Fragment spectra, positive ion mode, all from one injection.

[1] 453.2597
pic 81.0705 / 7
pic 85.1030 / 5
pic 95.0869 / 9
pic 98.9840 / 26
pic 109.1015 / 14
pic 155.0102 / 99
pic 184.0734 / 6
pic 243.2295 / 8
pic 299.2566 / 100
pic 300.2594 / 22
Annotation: Best ion formula, uncertain: C21H42O8P+. Likely class: Glycerophospholipids. Estimated probability 0.81. Retention time: 363 s.
Peak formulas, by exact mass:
- m/z 299.2566 C18H35O3+ (C3H7O5P lost)
- m/z 243.2295 C15H31O2+
- m/z 155.0102 C3H8O5P+
- m/z 109.1015 C8H13+
- m/z 98.9840 H4O4P+
- m/z 95.0869 C7H11+
- m/z 85.1030 C6H13+
- m/z 81.0705 C6H9+

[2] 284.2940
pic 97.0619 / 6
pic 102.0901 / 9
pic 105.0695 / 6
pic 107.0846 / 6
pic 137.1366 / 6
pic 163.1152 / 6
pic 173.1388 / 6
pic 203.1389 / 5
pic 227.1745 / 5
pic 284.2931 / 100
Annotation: Best ion formula, uncertain: C18H38NO+. Retention time: 526 s.

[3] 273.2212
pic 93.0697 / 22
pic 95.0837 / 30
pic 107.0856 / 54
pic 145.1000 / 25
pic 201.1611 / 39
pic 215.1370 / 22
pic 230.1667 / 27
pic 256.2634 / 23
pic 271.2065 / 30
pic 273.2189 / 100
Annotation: Best ion formula, uncertain: C19H29O+. Retention time: 503 s.

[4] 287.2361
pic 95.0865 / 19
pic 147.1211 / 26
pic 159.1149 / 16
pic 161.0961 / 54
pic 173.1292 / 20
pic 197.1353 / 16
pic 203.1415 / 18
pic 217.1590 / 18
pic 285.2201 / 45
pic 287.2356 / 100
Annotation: The ion is C20H31O+. Retention time: 478 s.

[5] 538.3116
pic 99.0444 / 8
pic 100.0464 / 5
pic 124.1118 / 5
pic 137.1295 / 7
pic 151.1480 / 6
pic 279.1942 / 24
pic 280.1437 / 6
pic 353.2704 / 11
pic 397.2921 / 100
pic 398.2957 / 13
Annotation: Best ion formula, uncertain: C25H49NO9P+. Estimated probability 0.75. Retention time: 384 s.
Peak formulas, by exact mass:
- m/z 397.2921 C23H41O5+ (C2H8NO4P lost)
- m/z 353.2704 C21H37O4+ (C4H12NO5P lost)
- m/z 279.1942 C17H27O3+
- m/z 151.1480 C11H19+
- m/z 124.1118 C8H14N+
- m/z 99.0444 C5H7O2+

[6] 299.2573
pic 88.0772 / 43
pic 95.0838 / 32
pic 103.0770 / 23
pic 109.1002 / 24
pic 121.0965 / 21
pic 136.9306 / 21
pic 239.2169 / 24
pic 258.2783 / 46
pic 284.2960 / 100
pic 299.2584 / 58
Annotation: Best ion formula, uncertain: C18H35O3+. This scan alone may not settle the call. Some main peaks are unassigned, so the spectrum may be mixed. Retention time: 360 s.

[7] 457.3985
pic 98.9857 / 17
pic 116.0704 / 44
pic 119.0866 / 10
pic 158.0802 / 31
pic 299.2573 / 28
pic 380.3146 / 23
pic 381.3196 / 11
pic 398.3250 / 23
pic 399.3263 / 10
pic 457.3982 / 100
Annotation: Losses from the precursor: C3H9N to 398.3250. Fragments with one fitting formula: 116.0704 C5H10NO2+. Formula candidates: C26H53N2O4+, score 0.21. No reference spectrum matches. Retention time: 390 s.

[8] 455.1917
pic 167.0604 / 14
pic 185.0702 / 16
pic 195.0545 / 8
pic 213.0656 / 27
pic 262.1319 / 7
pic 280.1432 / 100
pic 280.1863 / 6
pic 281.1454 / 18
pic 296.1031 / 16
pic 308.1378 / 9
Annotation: Best ion formula, uncertain: C23H27N4O6+. Estimated probability 0.53. Retention time: 320 s.
Peak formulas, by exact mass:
- m/z 308.1378 C18H18N3O2+ (C5H9NO4 lost)
- m/z 296.1031 C16H14N3O3+ (C7H13NO3 lost)
- m/z 280.1432 C17H18N3O+ (C6H9NO5 lost)
- m/z 213.0656 C12H9N2O2+
- m/z 195.0545 C12H7N2O+
- m/z 185.0702 C11H9N2O+
- m/z 167.0604 C11H7N2+

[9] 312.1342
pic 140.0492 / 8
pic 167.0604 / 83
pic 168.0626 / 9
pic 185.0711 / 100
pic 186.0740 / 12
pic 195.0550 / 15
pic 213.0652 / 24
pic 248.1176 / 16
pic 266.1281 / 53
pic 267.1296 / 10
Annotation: Tentatively CC(C)C(NC(=O)c1cc2c(cn1)[nH]c1ccccc12)C(=O)O (C17H17N3O3, [M+H]+). Estimated probability 0.58. Retention time: 339 s.
Possible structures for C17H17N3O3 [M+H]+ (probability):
- CC(C)C(NC(=O)c1cc2c(cn1)[nH]c1ccccc12)C(=O)O, p=58%
- CC(C)C(NC(=O)c1nccc2c1[nH]c1ccccc12)C(=O)O (in silico), p=5%
- none of these, p=37%
Peak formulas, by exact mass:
- m/z 266.1281 C16H16N3O+ (CH2O2 lost)
- m/z 248.1176 C16H14N3+ (CH2O2 + H2O lost)
- m/z 213.0652 C12H9N2O2+ (C5H9NO lost)
- m/z 195.0550 C12H7N2O+ (C5H11NO2 lost)
- m/z 185.0711 C11H9N2O+ (C6H9NO2 lost)
- m/z 167.0604 C11H7N2+ (C6H11NO3 lost)
- m/z 140.0492 C10H6N+ (C7H12N2O3 lost)

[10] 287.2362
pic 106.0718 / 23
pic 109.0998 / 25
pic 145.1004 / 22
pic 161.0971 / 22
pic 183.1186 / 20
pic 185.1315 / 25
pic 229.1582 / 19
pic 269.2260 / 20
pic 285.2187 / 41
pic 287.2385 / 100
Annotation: The ion is C20H31O+. Estimated probability 0.94. Retention time: 480 s.
Peak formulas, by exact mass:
- m/z 287.2385 C20H31O+ precursor
- m/z 269.2260 C20H29+ (H2O lost)
- m/z 229.1582 C16H21O+ (C4H10 lost)
- m/z 185.1315 C14H17+ (C6H14O lost)
- m/z 161.0971 C11H13O+ (C9H18 lost)
- m/z 145.1004 C11H13+ (C9H18O lost)
- m/z 109.0998 C8H13+ (C12H18O lost)

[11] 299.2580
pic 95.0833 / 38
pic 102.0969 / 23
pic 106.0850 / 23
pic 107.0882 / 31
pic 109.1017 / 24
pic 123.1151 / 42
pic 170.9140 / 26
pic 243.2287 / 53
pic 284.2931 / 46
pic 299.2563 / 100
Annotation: Best ion formula, uncertain: C18H35O3+. This scan alone may not settle the call. Some main peaks are unassigned, so the spectrum may be mixed. Retention time: 363 s.

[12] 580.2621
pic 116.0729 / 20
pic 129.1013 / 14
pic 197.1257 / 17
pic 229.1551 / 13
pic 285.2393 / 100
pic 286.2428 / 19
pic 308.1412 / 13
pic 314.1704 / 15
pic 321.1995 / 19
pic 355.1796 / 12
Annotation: Ion C22H48NO12P2+, likely [M+H]+ of C22H47NO12P2; structure open. Likely class: Glycerophospholipids. This scan alone may not settle the call. Estimated probability 0.81. Retention time: 327 s.
Possible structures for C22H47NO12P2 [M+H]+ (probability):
- CCCCCCCCCCCCCC(=O)OCC(O)COP(=O)(O)OCC(O)COP(=O)(O)OCCN (in silico), p=10%
- CCCCCCCCCCCCCC(=O)OC(CO)COP(=O)(O)OCC(O)COP(=O)(O)OCCN (in silico), p=5%
- none of these, p=85%
Peak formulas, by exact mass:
- m/z 355.1796 C15H33O5P2+
- m/z 285.2393 C17H33O3+

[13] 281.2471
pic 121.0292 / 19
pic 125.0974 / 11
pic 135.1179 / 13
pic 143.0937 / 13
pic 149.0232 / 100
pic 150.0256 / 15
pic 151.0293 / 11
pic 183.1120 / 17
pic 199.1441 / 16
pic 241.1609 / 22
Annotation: Best ion formula, uncertain: C18H33O2+. This scan alone may not settle the call. Some main peaks are unassigned, so the spectrum may be mixed. Retention time: 464 s.

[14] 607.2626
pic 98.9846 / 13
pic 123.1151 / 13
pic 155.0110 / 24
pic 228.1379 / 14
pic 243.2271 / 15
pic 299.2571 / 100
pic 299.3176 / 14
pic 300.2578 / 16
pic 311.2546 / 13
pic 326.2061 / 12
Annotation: No confident formula. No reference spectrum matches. Retention time: 344 s.

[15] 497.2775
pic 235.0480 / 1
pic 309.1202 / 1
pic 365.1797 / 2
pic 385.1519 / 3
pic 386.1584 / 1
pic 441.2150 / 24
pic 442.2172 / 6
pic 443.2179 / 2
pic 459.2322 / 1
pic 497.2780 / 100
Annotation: Tentatively bis(2,4-ditert-butylphenyl) hydrogen phosphate, CC(C)(C)c1ccc(OP(=O)(O)Oc2ccc(C(C)(C)C)cc2C(C)(C)C)c(C(C)(C)C)c1 (C28H43O4P, [M+Na]+). Another ion of the same compound would help confirm this. Estimated probability 0.54. Retention time: 487 s.
Peak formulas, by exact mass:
- m/z 497.2780 C28H43NaO4P+ precursor
- m/z 441.2150 C24H35NaO4P+ (C4H8 lost)
- m/z 385.1519 C20H27NaO4P+ (C8H16 lost)
- m/z 235.0480 C10H13NaO3P+

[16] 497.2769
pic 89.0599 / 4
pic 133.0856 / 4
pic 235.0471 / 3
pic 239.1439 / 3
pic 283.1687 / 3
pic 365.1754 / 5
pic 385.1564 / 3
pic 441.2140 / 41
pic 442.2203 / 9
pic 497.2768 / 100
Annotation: Tentatively bis(2,4-ditert-butylphenyl) hydrogen phosphate, CC(C)(C)c1ccc(OP(=O)(O)Oc2ccc(C(C)(C)C)cc2C(C)(C)C)c(C(C)(C)C)c1 (C28H43O4P, [M+Na]+). Another ion of the same compound would help confirm this. Estimated probability 0.54. Retention time: 486 s.
Peak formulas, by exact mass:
- m/z 497.2768 C28H43NaO4P+ precursor
- m/z 441.2140 C24H35NaO4P+ (C4H8 lost)
- m/z 385.1564 C20H27NaO4P+ (C8H16 lost)
- m/z 239.1439 C17H19O+
- m/z 235.0471 C10H13NaO3P+

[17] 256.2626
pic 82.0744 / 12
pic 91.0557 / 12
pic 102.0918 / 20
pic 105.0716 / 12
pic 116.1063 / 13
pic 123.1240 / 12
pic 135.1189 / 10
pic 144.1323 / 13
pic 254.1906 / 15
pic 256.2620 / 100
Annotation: Best ion formula, uncertain: C16H34NO+. This scan alone may not settle the call. Retention time: 481 s.

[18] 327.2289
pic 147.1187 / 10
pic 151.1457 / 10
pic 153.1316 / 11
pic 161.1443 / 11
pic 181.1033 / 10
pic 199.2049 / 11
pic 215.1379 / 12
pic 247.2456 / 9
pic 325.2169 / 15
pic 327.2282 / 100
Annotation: The ion is C20H32NaO2+. Another ion of the same compound would help confirm this. Retention time: 476 s.

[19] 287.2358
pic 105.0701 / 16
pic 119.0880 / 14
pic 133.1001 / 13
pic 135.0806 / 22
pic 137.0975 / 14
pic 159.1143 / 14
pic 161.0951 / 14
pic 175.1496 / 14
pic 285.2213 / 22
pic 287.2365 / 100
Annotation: The ion is C20H31O+. Estimated probability 0.93. Retention time: 494 s.
Peak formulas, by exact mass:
- m/z 287.2365 C20H31O+ precursor
- m/z 175.1496 C13H19+ (C7H12O lost)
- m/z 161.0951 C11H13O+ (C9H18 lost)
- m/z 137.0975 C9H13O+ (C11H18 lost)
- m/z 135.0806 C9H11O+ (C11H20 lost)
- m/z 133.1001 C10H13+ (C10H18O lost)
- m/z 105.0701 C8H9+ (C12H22O lost)

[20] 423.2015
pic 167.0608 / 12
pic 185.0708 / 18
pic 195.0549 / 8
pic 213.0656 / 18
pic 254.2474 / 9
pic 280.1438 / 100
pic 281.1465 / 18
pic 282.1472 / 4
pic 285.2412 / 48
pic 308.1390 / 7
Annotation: Tentatively CC(C)CC(NC(=O)c1cc2c(cn1)[nH]c1ccccc12)C(=O)N1CCCC1C(=O)O or a related isomer (C23H26N4O4, [M+H]+). Likely class: Carboxylic acids and derivatives. Estimated probability 0.64. Retention time: 349 s.
Possible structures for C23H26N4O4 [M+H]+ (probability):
- CC(C)CC(NC(=O)c1cc2c(cn1)[nH]c1ccccc12)C(=O)N1CCCC1C(=O)O, p=64%
- CCC(C)C(NC(=O)c1cc2c(cn1)[nH]c1ccccc12)C(=O)N1CCCC1C(=O)O, p=6%
- none of these, p=30%
Peak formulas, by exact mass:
- m/z 308.1390 C18H18N3O2+ (C5H9NO2 lost)
- m/z 280.1438 C17H18N3O+ (C6H9NO3 lost)
- m/z 213.0656 C12H9N2O2+
- m/z 195.0549 C12H7N2O+
- m/z 185.0708 C11H9N2O+
- m/z 167.0608 C11H7N2+

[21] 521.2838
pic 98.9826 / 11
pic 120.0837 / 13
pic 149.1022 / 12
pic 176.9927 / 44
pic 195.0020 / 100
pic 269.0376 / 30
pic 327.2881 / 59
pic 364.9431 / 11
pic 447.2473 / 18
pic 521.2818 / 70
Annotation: Tentatively the lipid LPG 17:0 (C23H47O9P, [M+Na]+). Another ion of the same compound would help confirm this. Estimated probability 0.89. Retention time: 416 s.
Peak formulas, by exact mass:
- m/z 521.2818 C23H47NaO9P+ precursor
- m/z 327.2881 C20H39O3+ (C3H8NaO6P lost)
- m/z 195.0020 C3H9NaO6P+
- m/z 176.9927 C3H7NaO5P+

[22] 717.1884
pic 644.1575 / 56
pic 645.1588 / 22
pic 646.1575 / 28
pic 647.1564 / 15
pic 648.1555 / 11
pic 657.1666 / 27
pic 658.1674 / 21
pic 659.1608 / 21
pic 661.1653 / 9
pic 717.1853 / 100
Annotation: Losses from the precursor: C2H4O2 to 657.1666. Formula candidates: C31H33N4O16+, score 0.16; C43H29N2O9+, score 0.09. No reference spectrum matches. Retention time: 327 s.

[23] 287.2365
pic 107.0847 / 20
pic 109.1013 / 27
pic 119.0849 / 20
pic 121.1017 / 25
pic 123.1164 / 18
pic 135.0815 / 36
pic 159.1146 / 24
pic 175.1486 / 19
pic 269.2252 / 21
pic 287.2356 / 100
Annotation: Best ion formula, uncertain: C20H31O+. Estimated probability 0.80. Retention time: 502 s.
Peak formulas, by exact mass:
- m/z 287.2356 C20H31O+ precursor
- m/z 269.2252 C20H29+ (H2O lost)
- m/z 175.1486 C13H19+ (C7H12O lost)
- m/z 135.0815 C9H11O+ (C11H20 lost)
- m/z 123.1164 C9H15+ (C11H16O lost)
- m/z 121.1017 C9H13+ (C11H18O lost)
- m/z 119.0849 C9H11+ (C11H20O lost)
- m/z 109.1013 C8H13+ (C12H18O lost)
- m/z 107.0847 C8H11+ (C12H20O lost)

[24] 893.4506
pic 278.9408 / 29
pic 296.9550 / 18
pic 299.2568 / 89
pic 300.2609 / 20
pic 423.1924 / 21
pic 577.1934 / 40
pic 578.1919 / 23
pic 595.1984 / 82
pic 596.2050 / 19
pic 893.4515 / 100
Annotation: No confident formula. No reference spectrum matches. Retention time: 466 s.

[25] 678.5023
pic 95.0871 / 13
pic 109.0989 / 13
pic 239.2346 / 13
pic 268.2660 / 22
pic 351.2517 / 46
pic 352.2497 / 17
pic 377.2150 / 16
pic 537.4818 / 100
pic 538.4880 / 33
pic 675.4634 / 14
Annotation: Best ion formula, uncertain: C36H73NO8P+. Likely class: Glycerophospholipids. Estimated probability 0.75. Retention time: 507 s.
Peak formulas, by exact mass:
- m/z 352.2497 C20H34NO4+
- m/z 351.2517 C21H35O4+
- m/z 268.2660 C17H34NO+
- m/z 239.2346 C16H31O+
- m/z 95.0871 C7H11+

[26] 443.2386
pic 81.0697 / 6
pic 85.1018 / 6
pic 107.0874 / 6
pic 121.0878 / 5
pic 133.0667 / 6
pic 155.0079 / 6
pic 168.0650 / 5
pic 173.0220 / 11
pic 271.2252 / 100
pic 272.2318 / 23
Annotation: Likely the lipid LPG 13:0 (C19H39O9P, [M+H]+). Estimated probability 0.75. Retention time: 338 s.
Peak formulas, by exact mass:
- m/z 271.2252 C16H31O3+ (C3H9O6P lost)
- m/z 133.0667 C9H9O+
- m/z 121.0878 C5H13O3+
- m/z 107.0874 C8H11+
- m/z 85.1018 C6H13+
- m/z 81.0697 C6H9+

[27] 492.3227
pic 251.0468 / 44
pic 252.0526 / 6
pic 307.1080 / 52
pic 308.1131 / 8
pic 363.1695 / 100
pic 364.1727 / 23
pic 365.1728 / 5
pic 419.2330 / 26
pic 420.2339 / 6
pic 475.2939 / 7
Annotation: Tentatively bis(2,4-ditert-butylphenyl) hydrogen phosphate, CC(C)(C)c1ccc(OP(=O)(O)Oc2ccc(C(C)(C)C)cc2C(C)(C)C)c(C(C)(C)C)c1 (C28H43O4P, [M+NH4]+). Likely class: Organic phosphoric acids and derivatives. Estimated probability 0.62. Retention time: 487 s.
Possible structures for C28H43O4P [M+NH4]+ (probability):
- bis(2,4-ditert-butylphenyl) hydrogen phosphate, CC(C)(C)c1ccc(OP(=O)(O)Oc2ccc(C(C)(C)C)cc2C(C)(C)C)c(C(C)(C)C)c1, p=62%
- bis(2,6-ditert-butylphenyl) hydrogen phosphate, CC(C)(C)c1cccc(C(C)(C)C)c1OP(=O)(O)Oc1c(C(C)(C)C)cccc1C(C)(C)C, p=4%
- bis(3,5-ditert-butylphenyl) hydrogen phosphate, CC(C)(C)c1cc(OP(=O)(O)Oc2cc(C(C)(C)C)cc(C(C)(C)C)c2)cc(C(C)(C)C)c1, p=3%
- none of these, p=31%
Peak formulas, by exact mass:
- m/z 475.2939 C28H44O4P+ (NH3 lost)
- m/z 419.2330 C24H36O4P+ (C4H11N lost)
- m/z 363.1695 C20H28O4P+ (C8H19N lost)
- m/z 307.1080 C16H20O4P+ (C12H27N lost)

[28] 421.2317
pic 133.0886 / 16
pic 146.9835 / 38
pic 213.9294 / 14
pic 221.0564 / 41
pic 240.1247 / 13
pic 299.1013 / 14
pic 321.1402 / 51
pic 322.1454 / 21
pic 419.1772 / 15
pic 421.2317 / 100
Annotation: Tentatively Tri(butoxyethyl)phosphate, CCCCOCCOP(=O)(OCCOCCCC)OCCOCCCC (C18H39O7P, [M+Na]+). Retention time: 412 s.

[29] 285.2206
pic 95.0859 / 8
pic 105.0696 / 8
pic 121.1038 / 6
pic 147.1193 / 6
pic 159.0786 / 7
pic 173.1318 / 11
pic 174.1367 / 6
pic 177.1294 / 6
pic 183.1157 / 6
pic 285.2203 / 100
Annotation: Best ion formula, uncertain: C20H29O+. Retention time: 470 s.

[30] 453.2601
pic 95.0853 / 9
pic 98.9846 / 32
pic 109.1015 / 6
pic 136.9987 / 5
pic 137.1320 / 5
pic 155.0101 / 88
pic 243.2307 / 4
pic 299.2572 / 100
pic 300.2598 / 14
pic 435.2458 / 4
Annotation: Best ion formula, uncertain: C21H42O8P+. Likely class: Glycerophospholipids. Estimated probability 0.81. Retention time: 367 s.
Peak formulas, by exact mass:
- m/z 435.2458 C21H40O7P+ (H2O lost)
- m/z 299.2572 C18H35O3+ (C3H7O5P lost)
- m/z 243.2307 C15H31O2+
- m/z 155.0101 C3H8O5P+
- m/z 137.1320 C10H17+
- m/z 136.9987 C3H6O4P+
- m/z 109.1015 C8H13+
- m/z 98.9846 H4O4P+
- m/z 95.0853 C7H11+

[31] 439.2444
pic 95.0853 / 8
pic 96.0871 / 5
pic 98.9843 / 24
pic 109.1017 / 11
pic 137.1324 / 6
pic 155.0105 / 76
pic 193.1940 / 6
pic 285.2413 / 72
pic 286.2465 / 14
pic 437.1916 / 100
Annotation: Best ion formula, uncertain: C20H40O8P+. This scan alone may not settle the call. Estimated probability 0.74. Retention time: 355 s.
Peak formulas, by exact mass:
- m/z 285.2413 C17H33O3+ (C3H7O5P lost)
- m/z 193.1940 C14H25+
- m/z 155.0105 C3H8O5P+
- m/z 137.1324 C10H17+
- m/z 109.1017 C8H13+
- m/z 98.9843 H4O4P+
- m/z 95.0853 C7H11+

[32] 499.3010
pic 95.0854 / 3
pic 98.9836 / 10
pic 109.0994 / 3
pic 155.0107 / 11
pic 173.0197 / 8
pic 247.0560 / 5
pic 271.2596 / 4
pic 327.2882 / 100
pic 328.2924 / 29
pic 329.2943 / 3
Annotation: Tentatively the lipid LPG 17:0 (C23H47O9P, [M+H]+). Estimated probability 0.92. Retention time: 414 s.
Peak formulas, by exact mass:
- m/z 327.2882 C20H39O3+ (C3H9O6P lost)
- m/z 173.0197 C3H10O6P+
- m/z 155.0107 C3H8O5P+
- m/z 98.9836 H4O4P+

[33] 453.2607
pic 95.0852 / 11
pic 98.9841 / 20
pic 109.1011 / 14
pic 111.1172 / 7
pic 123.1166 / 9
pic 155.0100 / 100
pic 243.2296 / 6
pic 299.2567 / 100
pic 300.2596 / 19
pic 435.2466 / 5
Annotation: Best ion formula, uncertain: C21H42O8P+. Likely class: Glycerophospholipids. Estimated probability 0.81. Retention time: 369 s.
Peak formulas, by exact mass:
- m/z 435.2466 C21H40O7P+ (H2O lost)
- m/z 299.2567 C18H35O3+ (C3H7O5P lost)
- m/z 243.2296 C15H31O2+
- m/z 155.0100 C3H8O5P+
- m/z 123.1166 C9H15+
- m/z 111.1172 C8H15+
- m/z 109.1011 C8H13+
- m/z 98.9841 H4O4P+
- m/z 95.0852 C7H11+

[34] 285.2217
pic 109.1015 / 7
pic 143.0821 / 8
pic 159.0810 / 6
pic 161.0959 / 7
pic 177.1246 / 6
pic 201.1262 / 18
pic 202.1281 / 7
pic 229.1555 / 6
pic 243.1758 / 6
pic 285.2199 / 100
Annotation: Best ion formula, uncertain: C20H29O+. Estimated probability 0.74. Retention time: 468 s.
Peak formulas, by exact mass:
- m/z 243.1758 C17H23O+ (C3H6 lost)
- m/z 201.1262 C14H17O+ (C6H12 lost)
- m/z 161.0959 C11H13O+ (C9H16 lost)
- m/z 159.0810 C11H11O+ (C9H18 lost)
- m/z 109.1015 C8H13+ (C12H16O lost)

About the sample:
Source given for the study: environmental samples
MS platform: maXis
Preparation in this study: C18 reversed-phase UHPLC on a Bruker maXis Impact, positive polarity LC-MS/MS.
Setting: cave
Material: bacterial isolate
Dataset: Cave Bacteria Metabolic Profiling
